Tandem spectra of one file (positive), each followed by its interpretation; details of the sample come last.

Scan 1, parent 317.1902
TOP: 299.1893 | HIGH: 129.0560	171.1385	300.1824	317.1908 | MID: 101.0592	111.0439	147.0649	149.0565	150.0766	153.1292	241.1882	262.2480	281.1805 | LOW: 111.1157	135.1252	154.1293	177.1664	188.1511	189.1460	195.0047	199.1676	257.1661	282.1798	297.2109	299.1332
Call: By mass alone: 171.1385 C10H19O2+, 111.1157 C8H15+. tR 4.6 min.

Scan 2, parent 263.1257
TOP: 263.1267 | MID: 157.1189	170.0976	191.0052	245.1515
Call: Ion formula probably C13H20NaO4+. A better scan would help confirm this. tR 4.6 min.

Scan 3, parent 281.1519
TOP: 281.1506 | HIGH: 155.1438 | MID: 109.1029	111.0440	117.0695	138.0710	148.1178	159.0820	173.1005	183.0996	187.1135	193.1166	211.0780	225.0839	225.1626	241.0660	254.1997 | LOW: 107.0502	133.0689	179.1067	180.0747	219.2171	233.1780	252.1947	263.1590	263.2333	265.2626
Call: Composition C19H21O2+; not identified further. A better scan would help confirm this. tR 4.6 min.

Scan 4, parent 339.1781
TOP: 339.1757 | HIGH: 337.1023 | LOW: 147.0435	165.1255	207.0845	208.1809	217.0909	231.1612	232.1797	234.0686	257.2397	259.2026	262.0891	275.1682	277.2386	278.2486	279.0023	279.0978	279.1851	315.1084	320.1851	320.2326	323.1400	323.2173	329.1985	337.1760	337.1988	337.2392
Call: Composition C16H28NaO6+; not identified further. Another ion of the same compound would help confirm this. tR 4.6 min.

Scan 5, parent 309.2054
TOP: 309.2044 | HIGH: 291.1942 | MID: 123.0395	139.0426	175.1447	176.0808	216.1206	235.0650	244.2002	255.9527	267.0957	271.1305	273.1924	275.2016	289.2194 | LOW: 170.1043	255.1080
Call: Composition C18H29O4+; not identified further. A better scan would help confirm this. tR 4.6 min.

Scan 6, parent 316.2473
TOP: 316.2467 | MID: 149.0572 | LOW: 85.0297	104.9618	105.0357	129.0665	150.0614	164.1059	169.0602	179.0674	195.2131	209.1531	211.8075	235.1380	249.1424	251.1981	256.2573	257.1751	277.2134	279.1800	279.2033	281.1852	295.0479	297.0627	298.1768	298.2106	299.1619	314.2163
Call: Ion formula probably C17H34NO4+. A better scan would help confirm this. tR 4.6 min.

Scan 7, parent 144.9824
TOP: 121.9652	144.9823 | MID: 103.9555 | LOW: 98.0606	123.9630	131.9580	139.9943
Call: Ion formula probably C5H2N2NaS+. A better scan would help confirm this. tR 4.6 min.

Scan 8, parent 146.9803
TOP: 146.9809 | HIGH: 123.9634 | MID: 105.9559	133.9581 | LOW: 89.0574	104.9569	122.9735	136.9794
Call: Reads as inorganic or metal-containing ion. Estimated probability 0.80. tR 4.6 min.

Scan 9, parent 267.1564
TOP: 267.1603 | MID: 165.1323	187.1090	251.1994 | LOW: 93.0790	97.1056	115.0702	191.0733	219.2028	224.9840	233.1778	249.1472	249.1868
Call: Ion formula probably C15H23O4+. A better scan would help confirm this. tR 4.6 min.

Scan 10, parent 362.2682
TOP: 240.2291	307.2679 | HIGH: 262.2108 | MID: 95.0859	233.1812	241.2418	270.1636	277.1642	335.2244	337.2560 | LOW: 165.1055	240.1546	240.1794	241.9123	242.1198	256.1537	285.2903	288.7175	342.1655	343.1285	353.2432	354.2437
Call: Ion formula probably C22H36NO3+. Some main peaks are unassigned, so the spectrum may be mixed. tR 4.7 min.

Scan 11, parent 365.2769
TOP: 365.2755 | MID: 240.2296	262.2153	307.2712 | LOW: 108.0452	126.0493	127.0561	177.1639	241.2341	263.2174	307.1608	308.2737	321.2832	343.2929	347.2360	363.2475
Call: Likely Lauramidopropyl betaine, CCCCCCCCCCCC(=O)NCCC[N+](C)(C)CC(=O)[O-] or a close isomer (C19H38N2O3, [M+Na]+). Likely class: Carboxylic acids and derivatives. A better scan would help confirm this. Estimated probability 0.88. tR 4.7 min.
Ranked candidates for C19H38N2O3 [M+Na]+: Lauramidopropyl betaine, CCCCCCCCCCCC(=O)NCCC[N+](C)(C)CC(=O)[O-]: 88% | N-[3-(4-oxidomorpholin-4-ium-4-yl)propyl]dodecanamide, CCCCCCCCCCCC(=O)NCCC[N+]1([O-])CCOCC1: 3% | other: 9%

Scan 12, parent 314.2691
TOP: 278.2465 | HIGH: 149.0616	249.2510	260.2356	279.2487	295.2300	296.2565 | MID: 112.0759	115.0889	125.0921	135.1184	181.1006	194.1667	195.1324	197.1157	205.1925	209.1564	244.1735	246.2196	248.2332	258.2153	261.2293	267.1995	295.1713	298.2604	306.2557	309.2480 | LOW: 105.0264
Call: Composition C18H36NO3+; not identified further. Some main peaks are unassigned, so the spectrum may be mixed. tR 4.7 min.

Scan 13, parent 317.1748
TOP: 299.1627 [C14H28NaO3S+ (H2O lost)] | HIGH: 317.1769 [precursor] | MID: 85.1026	109.1009 [C8H13+]	111.1154 [C8H15+]	139.1495	149.0609	183.1405	193.0861	202.1783	207.1041 [C9H19O3S+]	222.0564	235.1313	297.2411 | LOW: 97.1032	105.0280	203.1798	213.1865	257.2078	257.2500	277.1763	279.2543	299.2022	300.1523	300.1746	300.2566
Call: Ion formula probably C14H30NaO4S+. Another ion of the same compound would help confirm this. Estimated probability 0.85. tR 4.7 min.

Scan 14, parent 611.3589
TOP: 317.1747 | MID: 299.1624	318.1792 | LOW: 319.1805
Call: Ion formula probably C28H60NaO8S2+. Estimated probability 0.67. tR 4.8 min.

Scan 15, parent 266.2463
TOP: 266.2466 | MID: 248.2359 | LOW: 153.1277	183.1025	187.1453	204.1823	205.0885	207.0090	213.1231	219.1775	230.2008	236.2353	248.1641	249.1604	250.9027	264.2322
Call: Ion formula probably C17H32NO+. tR 4.8 min.

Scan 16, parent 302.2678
TOP: 266.2470 [C17H32NO+ (2 H2O lost)]	285.1866 | HIGH: 284.2574 [C17H34NO2+ (H2O lost)]	302.2710 [precursor] | MID: 236.2388 | LOW: 93.0729	125.0957 [C8H13O+]	142.1200	166.0882	183.1736 [C12H23O+]	187.1115	200.1925	221.2274	238.2410	241.1814	245.0734	246.2230	254.2473	255.2566	264.2312	267.2514	268.1701	283.1956	285.2573	286.1956
Call: Ion C17H36NO3+, likely [M+H]+ of C17H35NO3; structure open. Estimated probability 0.77. tR 4.8 min.

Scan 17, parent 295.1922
TOP: 97.1011 [C7H13+]	111.1155 [C8H15+] | HIGH: 85.1015 [C6H13+]	95.0865 [C7H11+]	165.0539	179.0699	193.0909 | MID: 83.0840 [C6H11+]	125.0963 [C8H13O+]	125.1312 [C9H17+]	127.1499	135.1151	137.0952 [C9H13O+]	139.1092	153.1615	175.1100	177.1540	183.1749 [C12H23O+]	194.0830	200.1540	207.1027	235.1370 [C11H23O3S+ (C3H8O lost)]	237.2249	245.1350	255.2283	277.2133	288.9986	293.2031
Call: Ion formula probably C14H31O4S+. Estimated probability 0.69. tR 4.8 min.
Ranked candidates for C14H30O4S [M+H]+: sodium-tetradecyl-sulfate, CCCCC(CC)CCC(CC(C)C)OS(=O)(=O)O: 20% | 10-hydroxytetradecane-4-sulfonic acid, CCCCC(O)CCCCCC(CCC)S(=O)(=O)O: 3% | other: 77%

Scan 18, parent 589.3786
TOP: 277.1824 [C14H29O3S+] | HIGH: 193.0891 [C8H17O3S+]	207.1047 [C9H19O3S+]	221.1222 | MID: 97.0994	111.1168 [C8H15+]	125.1304	165.0593	179.0751	194.0906	278.1856	351.1480 | LOW: 112.1228	113.1316 [C8H17+]	153.1660	175.1165	180.0745	189.0491	208.1144	211.1017	221.9695	222.1252	235.1325 [C14H19O3+]	295.1929 [C14H31O4S+]	431.2832	491.3575 [C27H55O3S2+ (CH6O5 lost)]	551.2936	587.3197
Call: Ion formula probably C28H61O8S2+. Another ion of the same compound would help confirm this. Estimated probability 0.71. tR 4.8 min.

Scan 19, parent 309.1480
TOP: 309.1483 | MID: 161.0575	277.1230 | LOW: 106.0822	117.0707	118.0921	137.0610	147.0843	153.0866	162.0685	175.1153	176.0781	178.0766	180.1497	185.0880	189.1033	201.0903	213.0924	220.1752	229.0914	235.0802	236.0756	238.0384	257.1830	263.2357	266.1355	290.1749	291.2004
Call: Ion formula probably C20H21O3+. tR 4.8 min.

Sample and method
Organism or sample type: Homo sapiens
Instrument: maXis
Preparation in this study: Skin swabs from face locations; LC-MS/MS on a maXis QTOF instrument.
Sample: time: day 14, 84 hours after use; treatment: Colgate facial cleanser; material: facial skin swab
Project: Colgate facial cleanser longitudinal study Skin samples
Keywords: Facial cleanser, skin, temporal
